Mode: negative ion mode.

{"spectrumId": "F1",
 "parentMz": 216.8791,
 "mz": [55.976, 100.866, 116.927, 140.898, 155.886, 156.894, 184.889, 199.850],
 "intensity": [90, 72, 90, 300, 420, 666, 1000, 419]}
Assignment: Reads as inorganic or metal-containing ion. Estimated probability 0.80. The spectrum may be mixed. Observed at 11.3 min. Energy setting: 21.5.

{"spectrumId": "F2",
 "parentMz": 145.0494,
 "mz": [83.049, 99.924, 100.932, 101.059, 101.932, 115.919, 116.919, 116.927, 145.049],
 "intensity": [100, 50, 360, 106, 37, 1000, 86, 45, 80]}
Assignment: Reads as inorganic or metal-containing ion. Estimated probability 0.80. The spectrum may be mixed. Observed at 11.3 min. Energy setting: 21.5.

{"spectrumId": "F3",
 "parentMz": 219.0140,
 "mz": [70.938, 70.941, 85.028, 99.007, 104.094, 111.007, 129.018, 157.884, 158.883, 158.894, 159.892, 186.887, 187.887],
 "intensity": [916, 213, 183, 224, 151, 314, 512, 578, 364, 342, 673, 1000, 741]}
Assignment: Reads as inorganic or metal-containing ion. Estimated probability 0.80. The spectrum may be mixed. Observed at 11.3 min. Energy setting: 21.5.

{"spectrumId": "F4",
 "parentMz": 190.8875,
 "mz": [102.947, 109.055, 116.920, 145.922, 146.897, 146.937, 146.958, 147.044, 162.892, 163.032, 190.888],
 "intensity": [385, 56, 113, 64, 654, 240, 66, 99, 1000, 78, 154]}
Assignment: Reads as inorganic or metal-containing ion. Estimated probability 0.80. The spectrum may be mixed. Observed at 11.3 min. Energy setting: 21.5.

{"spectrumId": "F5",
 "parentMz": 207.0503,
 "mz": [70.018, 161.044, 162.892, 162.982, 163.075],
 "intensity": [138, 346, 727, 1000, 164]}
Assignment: Reads as inorganic or metal-containing ion. A better scan would help confirm this. Estimated probability 0.78. The spectrum may be mixed. Observed at 11.3 min. Energy setting: 21.5.

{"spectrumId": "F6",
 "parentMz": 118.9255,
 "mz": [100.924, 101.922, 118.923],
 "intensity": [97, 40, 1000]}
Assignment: Reads as inorganic or metal-containing ion. A better scan would help confirm this. Estimated probability 0.78. The spectrum may be mixed. Observed at 11.3 min. Energy setting: 21.5.

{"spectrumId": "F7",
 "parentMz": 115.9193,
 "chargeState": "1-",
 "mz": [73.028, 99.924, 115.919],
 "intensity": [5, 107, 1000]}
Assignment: Reads as inorganic or metal-containing ion. A better scan would help confirm this. Estimated probability 0.78. Observed at 11.3 min. Energy setting: 21.5.

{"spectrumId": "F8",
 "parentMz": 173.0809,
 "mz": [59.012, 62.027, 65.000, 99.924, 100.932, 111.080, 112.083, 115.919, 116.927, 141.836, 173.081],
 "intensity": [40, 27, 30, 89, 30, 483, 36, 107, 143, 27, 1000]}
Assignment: Reads as inorganic or metal-containing ion. A better scan would help confirm this. Estimated probability 0.78. Observed at 11.3 min. Energy setting: 21.5.

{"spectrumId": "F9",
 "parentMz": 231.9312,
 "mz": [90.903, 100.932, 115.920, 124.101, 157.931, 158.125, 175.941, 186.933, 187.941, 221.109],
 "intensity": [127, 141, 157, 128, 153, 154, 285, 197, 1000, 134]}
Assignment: Reads as inorganic or metal-containing ion. Estimated probability 0.65. Observed at 11.3 min. Energy setting: 21.5.

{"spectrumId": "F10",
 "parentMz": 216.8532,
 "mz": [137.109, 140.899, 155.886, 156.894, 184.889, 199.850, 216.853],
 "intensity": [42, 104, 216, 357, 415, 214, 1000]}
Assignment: Reads as inorganic or metal-containing ion. Estimated probability 0.80. The spectrum may be mixed. Observed at 11.3 min. Energy setting: 21.5.

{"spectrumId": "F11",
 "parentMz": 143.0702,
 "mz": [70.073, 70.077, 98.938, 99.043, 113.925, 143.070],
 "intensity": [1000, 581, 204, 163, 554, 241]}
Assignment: Reads as inorganic or metal-containing ion. A better scan would help confirm this. Estimated probability 0.78. The spectrum may be mixed. Observed at 11.3 min. Energy setting: 21.5.

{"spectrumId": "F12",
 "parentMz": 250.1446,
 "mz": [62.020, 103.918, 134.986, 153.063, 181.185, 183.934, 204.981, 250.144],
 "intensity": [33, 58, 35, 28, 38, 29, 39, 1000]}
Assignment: Reads as inorganic or metal-containing ion. A better scan would help confirm this. Estimated probability 0.78. Observed at 11.3 min. Energy setting: 21.5.

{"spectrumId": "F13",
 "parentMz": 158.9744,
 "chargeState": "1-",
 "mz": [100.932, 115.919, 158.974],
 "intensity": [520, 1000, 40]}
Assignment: Reads as inorganic or metal-containing ion. Estimated probability 0.80. Observed at 11.3 min. Energy setting: 21.5.

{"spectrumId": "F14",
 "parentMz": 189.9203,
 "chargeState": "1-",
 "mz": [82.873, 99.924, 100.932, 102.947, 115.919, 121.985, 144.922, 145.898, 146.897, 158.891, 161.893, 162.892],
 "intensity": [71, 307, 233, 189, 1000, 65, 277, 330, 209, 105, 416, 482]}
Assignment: Reads as inorganic or metal-containing ion. Estimated probability 0.80. Observed at 11.3 min. Energy setting: 21.5.

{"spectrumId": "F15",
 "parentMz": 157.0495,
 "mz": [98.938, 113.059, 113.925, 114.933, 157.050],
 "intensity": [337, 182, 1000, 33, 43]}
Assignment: Reads as inorganic or metal-containing ion. Estimated probability 0.80. The spectrum may be mixed. Observed at 11.3 min. Energy setting: 21.5.

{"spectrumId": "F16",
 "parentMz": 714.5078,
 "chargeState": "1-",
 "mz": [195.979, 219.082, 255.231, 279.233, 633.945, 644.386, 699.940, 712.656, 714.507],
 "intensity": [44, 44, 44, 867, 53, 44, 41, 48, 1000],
 "annotation": ["", "C16H11O-", "", "C18H31O2-", "", "", "", "", "C39H73NO8P- precursor"]}
Assignment: Likely the lipid PE 34:2 (C39H74NO8P, [M-H]-). Estimated probability 0.86. Observed at 11.3 min. Energy setting: 21.5.

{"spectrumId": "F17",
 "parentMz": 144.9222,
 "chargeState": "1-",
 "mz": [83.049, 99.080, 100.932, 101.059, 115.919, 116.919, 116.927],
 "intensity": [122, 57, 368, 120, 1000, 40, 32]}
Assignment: Reads as inorganic or metal-containing ion. Estimated probability 0.80. Observed at 11.3 min. Energy setting: 21.5.

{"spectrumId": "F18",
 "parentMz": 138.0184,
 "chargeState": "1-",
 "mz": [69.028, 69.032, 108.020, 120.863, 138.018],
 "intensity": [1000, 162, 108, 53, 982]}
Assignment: Reads as inorganic or metal-containing ion. A better scan would help confirm this. Estimated probability 0.78. Observed at 11.3 min. Energy setting: 21.5.

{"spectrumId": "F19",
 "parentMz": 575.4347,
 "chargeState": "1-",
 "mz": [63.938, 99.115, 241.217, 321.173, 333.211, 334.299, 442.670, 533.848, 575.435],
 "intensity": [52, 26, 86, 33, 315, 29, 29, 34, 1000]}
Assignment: Tentative formulas, best first: C34H60N2O3P- (score 0.15, explains 62%). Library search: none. Observed at 11.3 min. Energy setting: 21.5.

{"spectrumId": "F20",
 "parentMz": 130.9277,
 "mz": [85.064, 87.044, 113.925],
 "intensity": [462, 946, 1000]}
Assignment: Reads as inorganic or metal-containing ion. A better scan would help confirm this. Estimated probability 0.78. The spectrum may be mixed. Observed at 11.3 min. Energy setting: 21.5.

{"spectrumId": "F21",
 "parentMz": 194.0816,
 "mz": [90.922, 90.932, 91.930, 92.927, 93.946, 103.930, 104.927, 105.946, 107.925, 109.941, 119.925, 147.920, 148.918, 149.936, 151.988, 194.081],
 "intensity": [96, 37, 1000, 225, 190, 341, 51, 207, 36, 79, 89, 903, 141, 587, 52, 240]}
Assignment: Reads as inorganic or metal-containing ion. Estimated probability 0.80. The spectrum may be mixed. Observed at 11.3 min. Energy setting: 21.5.

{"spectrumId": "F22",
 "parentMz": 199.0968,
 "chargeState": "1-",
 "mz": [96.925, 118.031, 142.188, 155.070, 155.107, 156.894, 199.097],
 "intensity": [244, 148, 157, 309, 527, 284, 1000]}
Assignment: Tentative composition C10H15O4-. A better scan would help confirm this. Observed at 11.3 min. Energy setting: 21.5.

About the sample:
Organism: Solanum lycopersicum
MS platform: Thermo Q Exactive Plus Orbitrap
Extract: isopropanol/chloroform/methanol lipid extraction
Treatment: hypoxia (48 h waterlogging)
Strain: Moneymaker
Material: roots
Method: C30 reversed phase, negative mode
Sample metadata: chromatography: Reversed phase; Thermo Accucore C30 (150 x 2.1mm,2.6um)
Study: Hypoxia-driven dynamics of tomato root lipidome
